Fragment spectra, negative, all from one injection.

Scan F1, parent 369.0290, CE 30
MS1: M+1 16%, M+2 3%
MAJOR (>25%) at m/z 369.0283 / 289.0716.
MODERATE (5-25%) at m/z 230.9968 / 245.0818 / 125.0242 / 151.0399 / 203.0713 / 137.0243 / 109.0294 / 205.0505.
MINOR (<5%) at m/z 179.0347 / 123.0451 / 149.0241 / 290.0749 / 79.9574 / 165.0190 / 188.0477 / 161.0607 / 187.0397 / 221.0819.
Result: [M-H]- of C15H14O9S; a weak lead is Catechin 3'-sulfate, O=S(=O)(O)Oc1cc(C2Oc3cc(O)cc(O)c3CC2O)ccc1O or something close to it. Likely class: Flavonoids. Estimated probability 0.52. Observed at 4.2 min.
Fragment ions: 109.0294 C6H5O2- | 123.0451 C7H7O2- | 125.0242 C6H5O3- | 137.0243 C7H5O3- | 149.0241 C8H5O3- | 151.0399 C8H7O3- | 161.0607 C10H9O2- | 165.0190 C8H5O4- | 179.0347 C9H7O4- | 187.0397 C11H7O3- | 203.0713 C12H11O3- | 205.0505 C11H9O4- | 221.0819 C12H13O4- | 230.9968 C8H7O6S- | 245.0818 C14H13O4- | 289.0716 C15H13O6- | 369.0283 C15H13O9S- (precursor)

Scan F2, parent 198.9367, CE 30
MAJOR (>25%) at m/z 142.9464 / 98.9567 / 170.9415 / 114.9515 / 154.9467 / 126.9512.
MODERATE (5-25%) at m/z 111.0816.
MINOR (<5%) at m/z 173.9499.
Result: Reads as inorganic or metal-containing ion. Estimated probability 0.80. Observed at 4.6 min.

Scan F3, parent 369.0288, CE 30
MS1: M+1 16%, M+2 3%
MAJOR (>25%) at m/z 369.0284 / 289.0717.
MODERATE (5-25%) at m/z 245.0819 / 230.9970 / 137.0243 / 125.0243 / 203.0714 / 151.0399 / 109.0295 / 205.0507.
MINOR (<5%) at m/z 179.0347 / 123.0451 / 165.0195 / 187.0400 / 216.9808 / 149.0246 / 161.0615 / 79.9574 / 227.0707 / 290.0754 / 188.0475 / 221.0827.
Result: [M-H]- of C15H14O9S; a weak lead is Catechin 3'-sulfate, O=S(=O)(O)Oc1cc(C2Oc3cc(O)cc(O)c3CC2O)ccc1O or something close to it. Estimated probability 0.52. Observed at 4.7 min.
Fragment ions: 109.0295 C6H5O2- | 123.0451 C7H7O2- | 125.0243 C6H5O3- | 137.0243 C7H5O3- | 149.0246 C8H5O3- | 151.0399 C8H7O3- | 161.0615 C10H9O2- | 165.0195 C8H5O4- | 179.0347 C9H7O4- | 187.0400 C11H7O3- | 203.0714 C12H11O3- | 205.0507 C11H9O4- | 216.9808 C7H5O6S- | 221.0827 C12H13O4- | 227.0707 C14H11O3- | 230.9970 C8H7O6S- | 245.0819 C14H13O4- | 289.0717 C15H13O6- | 369.0284 C15H13O9S- (precursor)

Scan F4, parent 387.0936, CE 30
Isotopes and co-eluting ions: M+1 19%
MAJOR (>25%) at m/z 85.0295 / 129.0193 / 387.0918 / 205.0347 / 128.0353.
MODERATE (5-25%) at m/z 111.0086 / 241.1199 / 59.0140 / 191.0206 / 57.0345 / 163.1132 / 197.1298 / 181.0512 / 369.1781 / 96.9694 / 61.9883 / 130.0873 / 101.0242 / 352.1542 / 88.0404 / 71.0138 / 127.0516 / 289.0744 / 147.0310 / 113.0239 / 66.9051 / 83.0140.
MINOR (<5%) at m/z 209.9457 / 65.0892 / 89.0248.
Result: Best ion formula, uncertain: C16H19O11-. Estimated probability 0.86. Observed at 4.7 min.
Fragment ions: 57.0345 C3H5O- | 59.0140 C2H3O2- | 71.0138 C3H3O2- | 83.0140 C4H3O2- | 85.0295 C4H5O2- | 89.0248 C3H5O3- | 101.0242 C4H5O3- | 111.0086 C5H3O3- | 113.0239 C5H5O3- | 129.0193 C5H5O4- | 163.1132 C11H15O- | 181.0512 C9H9O4- | 191.0206 C6H7O7- | 205.0347 C7H9O7- | 387.0918 C16H19O11- (precursor)

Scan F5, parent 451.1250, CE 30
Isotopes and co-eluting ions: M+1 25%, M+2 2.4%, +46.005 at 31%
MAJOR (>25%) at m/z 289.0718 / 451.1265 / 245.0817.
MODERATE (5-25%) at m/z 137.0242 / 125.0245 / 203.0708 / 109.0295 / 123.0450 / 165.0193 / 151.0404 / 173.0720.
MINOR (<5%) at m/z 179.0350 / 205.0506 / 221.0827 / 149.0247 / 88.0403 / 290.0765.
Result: [M-H]- of C21H24O11; a weak lead is Catechin 7-O-glucopyranoside, OCC1OC(Oc2cc(O)c3c(c2)OC(c2ccc(O)c(O)c2)C(O)C3)C(O)C(O)C1O or something close to it. Likely class: Flavonoids. Estimated probability 0.53. Observed at 4.9 min.
Fragment ions: 109.0295 C6H5O2- | 123.0450 C7H7O2- | 125.0245 C6H5O3- | 137.0242 C7H5O3- | 149.0247 C8H5O3- | 151.0404 C8H7O3- | 165.0193 C8H5O4- | 179.0350 C9H7O4- | 203.0708 C12H11O3- | 205.0506 C11H9O4- | 221.0827 C12H13O4- | 245.0817 C14H13O4- | 289.0718 C15H13O6- | 451.1265 C21H23O11- (precursor)
Structure candidates for C21H24O11 [M-H]-, most likely first: Catechin 7-O-glucopyranoside, OCC1OC(Oc2cc(O)c3c(c2)OC(c2ccc(O)c(O)c2)C(O)C3)C(O)C(O)C1O 37% | Catechin-5-O-glucoside, OCC1OC(Oc2cc(O)cc3c2CC(O)C(c2ccc(O)c(O)c2)O3)C(O)C(O)C1O 13% | Catechin 4'-O-glucopyranoside, OCC1OC(Oc2ccc(C3Oc4cc(O)cc(O)c4CC3O)cc2O)C(O)C(O)C1O 5% | Catechin 3'-glucoside, OCC1OC(Oc2cc(C3Oc4cc(O)cc(O)c4CC3O)ccc2O)C(O)C(O)C1O 4% | OCC1OC(CO)(OC2Cc3c(O)cc(O)cc3OC2c2ccc(O)c(O)c2)C(O)C1O 3% | none of these 38%

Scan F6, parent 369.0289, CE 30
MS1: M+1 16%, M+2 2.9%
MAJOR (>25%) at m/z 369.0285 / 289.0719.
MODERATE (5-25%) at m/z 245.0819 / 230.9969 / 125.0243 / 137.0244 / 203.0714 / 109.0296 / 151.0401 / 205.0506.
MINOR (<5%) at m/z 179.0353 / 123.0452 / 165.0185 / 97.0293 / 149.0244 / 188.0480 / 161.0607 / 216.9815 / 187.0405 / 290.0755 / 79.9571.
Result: [M-H]- of C15H14O9S; a weak lead is Catechin 3'-sulfate, O=S(=O)(O)Oc1cc(C2Oc3cc(O)cc(O)c3CC2O)ccc1O or something close to it. Likely class: Flavonoids. Estimated probability 0.52. Observed at 5.0 min.
Fragment ions: 97.0293 C5H5O2- | 109.0296 C6H5O2- | 123.0452 C7H7O2- | 125.0243 C6H5O3- | 137.0244 C7H5O3- | 149.0244 C8H5O3- | 151.0401 C8H7O3- | 161.0607 C10H9O2- | 165.0185 C8H5O4- | 179.0353 C9H7O4- | 187.0405 C11H7O3- | 203.0714 C12H11O3- | 205.0506 C11H9O4- | 216.9815 C7H5O6S- | 230.9969 C8H7O6S- | 245.0819 C14H13O4- | 289.0719 C15H13O6- | 369.0285 C15H13O9S- (precursor)

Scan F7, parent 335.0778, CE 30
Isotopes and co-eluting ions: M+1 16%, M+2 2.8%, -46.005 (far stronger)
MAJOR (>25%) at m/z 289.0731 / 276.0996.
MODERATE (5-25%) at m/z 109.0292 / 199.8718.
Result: The ion is C16H15O8-. Observed at 5.1 min.

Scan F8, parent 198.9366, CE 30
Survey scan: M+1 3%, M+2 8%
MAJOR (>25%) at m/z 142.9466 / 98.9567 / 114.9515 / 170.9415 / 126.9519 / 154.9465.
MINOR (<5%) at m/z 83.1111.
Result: Reads as inorganic or metal-containing ion. Estimated probability 0.80. Observed at 5.1 min.

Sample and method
Instrument: Thermo Scientific Q Exactive Plus
Accession: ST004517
